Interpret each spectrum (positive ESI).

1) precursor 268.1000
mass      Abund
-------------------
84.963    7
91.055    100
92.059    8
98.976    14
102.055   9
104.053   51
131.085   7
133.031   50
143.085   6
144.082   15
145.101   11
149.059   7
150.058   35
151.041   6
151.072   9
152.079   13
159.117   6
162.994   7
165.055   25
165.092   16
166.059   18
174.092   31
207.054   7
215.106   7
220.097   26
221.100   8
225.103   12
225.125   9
Neutral losses: CH4S to 220.097. Assigned ions: 150.058 C5H12NO2S+, 133.031 C5H9O2S+, 104.053 C4H10NS+, 91.055 C7H7+. [M+H]+ of C13H17NO3S; a weak lead is N-phenylacetyl-methionine, CSCCC(NC(=O)Cc1ccccc1)C(=O)O or something close to it. Likely class: Carboxylic acids and derivatives. Retention time: 233 s.
Possible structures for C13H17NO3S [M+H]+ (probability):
44% N-phenylacetyl-methionine, CSCCC(NC(=O)Cc1ccccc1)C(=O)O
3% 3-ethylsulfanyl-2-[(2-phenylacetyl)amino]propanoic acid, CCSCC(NC(=O)Cc1ccccc1)C(=O)O
53% none of these

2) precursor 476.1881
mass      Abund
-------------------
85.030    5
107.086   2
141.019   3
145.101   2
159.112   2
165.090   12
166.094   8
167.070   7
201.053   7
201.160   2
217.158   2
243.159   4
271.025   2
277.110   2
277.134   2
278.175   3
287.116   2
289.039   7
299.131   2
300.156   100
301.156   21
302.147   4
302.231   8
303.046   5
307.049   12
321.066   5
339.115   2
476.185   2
Neutral losses: C6H8O6 to 300.156. Ion C22H31NNaO9+, likely [M+Na]+ of C22H31NO9; structure open. Another ion of the same compound would help confirm this. Retention time: 234 s.

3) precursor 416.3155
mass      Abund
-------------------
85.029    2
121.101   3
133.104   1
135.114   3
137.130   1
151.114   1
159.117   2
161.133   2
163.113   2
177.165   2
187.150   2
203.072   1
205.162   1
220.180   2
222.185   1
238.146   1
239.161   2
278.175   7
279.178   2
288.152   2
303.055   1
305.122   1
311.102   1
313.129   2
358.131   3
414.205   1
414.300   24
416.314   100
Main product ions: 278.175 C16H24NO3+, 121.101 C9H13+. Tentative composition C26H42NO3+. Retention time: 239 s.

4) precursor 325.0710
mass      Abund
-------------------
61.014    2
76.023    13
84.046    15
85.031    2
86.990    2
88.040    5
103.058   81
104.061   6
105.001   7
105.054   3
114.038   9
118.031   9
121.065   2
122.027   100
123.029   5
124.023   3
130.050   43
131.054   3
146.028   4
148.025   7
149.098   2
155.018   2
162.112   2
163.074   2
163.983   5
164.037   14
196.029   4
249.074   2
Fragments: 122.027 C3H8NO2S+, 103.058 C5H11S+. [M+H]+ of C11H20N2O3S3; best candidate, uncertain: CSCCCCNC(=S)SCC(NC(C)=O)C(=O)O. Likely class: Carboxylic acids and derivatives. Retention time: 239 s.
Possible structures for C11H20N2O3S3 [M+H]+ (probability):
64% CSCCCCNC(=S)SCC(NC(C)=O)C(=O)O
36% none of these

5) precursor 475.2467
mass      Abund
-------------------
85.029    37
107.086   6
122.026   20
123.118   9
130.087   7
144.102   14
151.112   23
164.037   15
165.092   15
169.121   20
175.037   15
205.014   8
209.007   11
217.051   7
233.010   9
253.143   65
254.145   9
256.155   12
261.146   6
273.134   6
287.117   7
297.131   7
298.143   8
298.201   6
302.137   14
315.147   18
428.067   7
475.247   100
Ion C22H39N2O7S+, likely [M+H]+ of C22H38N2O7S; structure open. A better scan would help confirm this. Retention time: 243 s.
Possible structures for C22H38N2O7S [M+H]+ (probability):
12% CCCCCC=CC(CC(=O)OC(CC(=O)[O-])C[N+](C)(C)C)SCC(NC(C)=O)C(=O)O (in silico)
88% none of these

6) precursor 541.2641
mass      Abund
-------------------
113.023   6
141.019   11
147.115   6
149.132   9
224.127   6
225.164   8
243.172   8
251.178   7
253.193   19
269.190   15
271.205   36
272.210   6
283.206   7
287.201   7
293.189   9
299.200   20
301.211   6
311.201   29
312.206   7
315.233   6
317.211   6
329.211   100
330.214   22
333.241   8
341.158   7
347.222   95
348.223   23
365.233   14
Neutral losses: C6H8O6 to 365.233. Fragments: 347.222 C21H31O4+, 329.211 C21H29O3+, 311.201 C21H27O2+, 271.205 C19H27O+. [M+H]+ of C27H40O11; a weak lead is CC12CCC(OC3OC(C(=O)O)C(O)C(O)C3O)CC1CCC1C2C(=O)CC2(C)C1CCC2(O)C(=O)CO or something close to it. Likely class: Steroids and steroid derivatives. Retention time: 244 s.
Possible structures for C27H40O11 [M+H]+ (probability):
33% CC12CCC(OC3OC(C(=O)O)C(O)C(O)C3O)CC1CCC1C2C(=O)CC2(C)C1CCC2(O)C(=O)CO
23% CC12CCC(O)CC1CCC1C2C(=O)CC2(C)C1CCC2(O)C(=O)COC1OC(C(=O)O)C(O)C(O)C1O
44% none of these

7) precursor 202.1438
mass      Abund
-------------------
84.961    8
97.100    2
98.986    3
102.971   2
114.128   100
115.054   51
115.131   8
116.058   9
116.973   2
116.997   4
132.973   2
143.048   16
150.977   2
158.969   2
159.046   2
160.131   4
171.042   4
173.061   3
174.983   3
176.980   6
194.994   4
Likely N-Acetylaminooctanoic acid, CCCCCCC(NC(C)=O)C(=O)O (C10H19NO3, [M+H]+). Likely class: Carboxylic acids and derivatives. Retention time: 246 s.
Possible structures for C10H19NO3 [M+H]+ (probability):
73% N-Acetylaminooctanoic acid, CCCCCCC(NC(C)=O)C(=O)O
27% none of these

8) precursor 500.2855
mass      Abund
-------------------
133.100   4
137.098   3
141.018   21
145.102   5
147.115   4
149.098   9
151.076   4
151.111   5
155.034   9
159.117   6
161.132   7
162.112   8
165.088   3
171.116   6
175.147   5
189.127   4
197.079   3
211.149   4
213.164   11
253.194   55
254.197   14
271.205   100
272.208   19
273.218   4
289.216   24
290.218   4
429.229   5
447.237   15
Assigned ions: 289.216 C19H29O2+, 271.205 C19H27O+, 253.194 C19H25+. [M+NH4]+ of C25H38O9; a weak lead is 11-beta-hydroxyandrosterone-3-glucuronide, CC12CC(O)C3C(CCC4CC(OC5OC(C(=O)O)C(O)C(O)C5O)CCC43C)C1CCC2=O or something close to it. Retention time: 247 s.
Possible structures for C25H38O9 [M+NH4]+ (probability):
41% 11-beta-hydroxyandrosterone-3-glucuronide, CC12CC(O)C3C(CCC4CC(OC5OC(C(=O)O)C(O)C(O)C5O)CCC43C)C1CCC2=O
7% CC12CCC3C(CCC4CC(OC5OC(C(=O)O)C(O)C(O)C5O)CC(O)C43C)C1CCC2=O
52% none of these

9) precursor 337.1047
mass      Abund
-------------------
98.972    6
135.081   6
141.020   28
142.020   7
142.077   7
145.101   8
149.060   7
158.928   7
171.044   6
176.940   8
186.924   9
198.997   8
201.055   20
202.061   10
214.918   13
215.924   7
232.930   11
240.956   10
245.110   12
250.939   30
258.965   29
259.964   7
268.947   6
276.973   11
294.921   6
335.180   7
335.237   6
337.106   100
Tentative composition C18H18NaO5+. Another ion of the same compound would help confirm this. Some main peaks are unassigned, so the spectrum may be mixed. Retention time: 247 s.

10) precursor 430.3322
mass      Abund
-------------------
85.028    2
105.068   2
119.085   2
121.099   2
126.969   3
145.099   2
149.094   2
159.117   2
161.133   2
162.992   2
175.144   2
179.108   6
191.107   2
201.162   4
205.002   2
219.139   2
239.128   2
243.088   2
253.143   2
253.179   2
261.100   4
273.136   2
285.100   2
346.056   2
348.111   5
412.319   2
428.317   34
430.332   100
Ion formula C27H44NO3+; adduct and structure open. A better scan would help confirm this. Retention time: 248 s.

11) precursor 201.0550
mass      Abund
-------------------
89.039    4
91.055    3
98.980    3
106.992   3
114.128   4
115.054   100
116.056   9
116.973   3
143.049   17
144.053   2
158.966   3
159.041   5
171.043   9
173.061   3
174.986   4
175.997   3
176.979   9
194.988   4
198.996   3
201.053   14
Neutral losses: C3H2O3 to 115.054. Ion formula C12H9O3+; adduct and structure open. A better scan would help confirm this. Retention time: 249 s.
Possible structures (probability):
30% Piperic Acid, O=C(O)C=CC=Cc1ccc2c(c1)OCO2 as [M+H-H2O]+
4% benzo[f][1,3]benzodioxole-4-carbaldehyde, O=Cc1c2c(cc3ccccc13)OCO2 as [M+H]+
66% none of these

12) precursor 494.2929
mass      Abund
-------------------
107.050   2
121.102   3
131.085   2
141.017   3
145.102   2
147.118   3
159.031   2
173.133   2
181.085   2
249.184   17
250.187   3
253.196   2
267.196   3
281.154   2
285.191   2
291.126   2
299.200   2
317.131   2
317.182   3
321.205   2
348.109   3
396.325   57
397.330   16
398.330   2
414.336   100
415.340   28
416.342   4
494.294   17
Neutral losses: SO3 to 414.336. Peaks explained: 414.336 C27H44NO2+, 396.325 C27H42NO+, 249.184 C16H25O2+. Ion C27H44NO5S+, likely [M+H]+ of C27H43NO5S; structure open. Retention time: 252 s.

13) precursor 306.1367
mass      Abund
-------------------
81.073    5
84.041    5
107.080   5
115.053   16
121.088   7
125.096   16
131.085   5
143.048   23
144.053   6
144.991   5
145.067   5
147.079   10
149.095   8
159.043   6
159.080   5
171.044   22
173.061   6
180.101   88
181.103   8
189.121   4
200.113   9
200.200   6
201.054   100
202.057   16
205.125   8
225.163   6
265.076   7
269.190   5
Tentative composition C13H24NO5S+. A better scan would help confirm this. Retention time: 253 s.

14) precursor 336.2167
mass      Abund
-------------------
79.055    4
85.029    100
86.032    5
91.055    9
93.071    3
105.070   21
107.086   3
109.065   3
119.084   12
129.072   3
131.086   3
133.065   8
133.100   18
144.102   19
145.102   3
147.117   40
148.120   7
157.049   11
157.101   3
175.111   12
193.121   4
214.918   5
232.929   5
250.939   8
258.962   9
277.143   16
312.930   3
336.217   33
Neutral losses: C3H9N to 277.143. Fragments: 147.117 C11H15+, 85.029 C4H5O2+. Tentatively the lipid CAR 12:4 (C19H29NO4, [M+H]+). Retention time: 254 s.

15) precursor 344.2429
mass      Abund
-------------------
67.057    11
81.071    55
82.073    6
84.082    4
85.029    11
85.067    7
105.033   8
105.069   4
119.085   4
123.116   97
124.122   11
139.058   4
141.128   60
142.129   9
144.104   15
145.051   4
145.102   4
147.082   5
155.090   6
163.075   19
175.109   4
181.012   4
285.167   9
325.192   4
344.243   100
Tentative composition C18H34NO5+. A better scan would help confirm this. Retention time: 256 s.

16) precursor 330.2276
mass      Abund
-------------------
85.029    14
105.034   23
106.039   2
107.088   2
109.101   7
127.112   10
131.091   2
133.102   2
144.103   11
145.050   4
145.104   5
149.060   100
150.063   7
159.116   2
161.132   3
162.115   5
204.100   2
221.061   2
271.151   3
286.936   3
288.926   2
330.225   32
Fragment formulas: 149.060 C9H9O2+, 105.034 C7H5O+, 85.029 C4H5O2+. Tentative composition C17H32NO5+. Retention time: 259 s.

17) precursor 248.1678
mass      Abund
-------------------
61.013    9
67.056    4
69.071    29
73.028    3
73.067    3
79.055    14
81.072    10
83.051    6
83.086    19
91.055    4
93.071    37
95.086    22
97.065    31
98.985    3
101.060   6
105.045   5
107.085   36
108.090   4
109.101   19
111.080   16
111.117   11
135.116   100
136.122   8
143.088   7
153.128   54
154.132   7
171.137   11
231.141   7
Ion formula C12H26NO2S+; adduct and structure open. A better scan would help confirm this. Retention time: 260 s.

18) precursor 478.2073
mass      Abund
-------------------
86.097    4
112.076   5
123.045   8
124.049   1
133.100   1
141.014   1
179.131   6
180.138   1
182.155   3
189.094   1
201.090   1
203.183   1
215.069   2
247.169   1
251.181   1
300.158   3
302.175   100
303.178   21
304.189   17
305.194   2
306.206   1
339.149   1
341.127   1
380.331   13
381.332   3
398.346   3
Neutral losses: C6H8O6 to 302.175. Assigned ions: 302.175 C18H24NO3+, 123.045 C7H7O2+, 112.076 C6H10NO+. Tentative composition C24H32NO9+. Retention time: 262 s.

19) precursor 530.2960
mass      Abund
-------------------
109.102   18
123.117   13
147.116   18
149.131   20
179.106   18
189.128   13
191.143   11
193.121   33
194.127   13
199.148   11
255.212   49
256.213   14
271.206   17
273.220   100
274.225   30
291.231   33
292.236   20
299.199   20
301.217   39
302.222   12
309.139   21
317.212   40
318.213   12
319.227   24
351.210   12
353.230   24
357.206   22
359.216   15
Ion C26H44NO10+, likely [M+NH4]+ of C26H40O10; structure open. A better scan would help confirm this. Retention time: 266 s.

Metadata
Source: Homo sapiens
Mass spectrometer: impact
Method: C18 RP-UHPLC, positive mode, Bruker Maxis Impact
Clinical group: non-type 1 diabetes
Material: Urine
Project: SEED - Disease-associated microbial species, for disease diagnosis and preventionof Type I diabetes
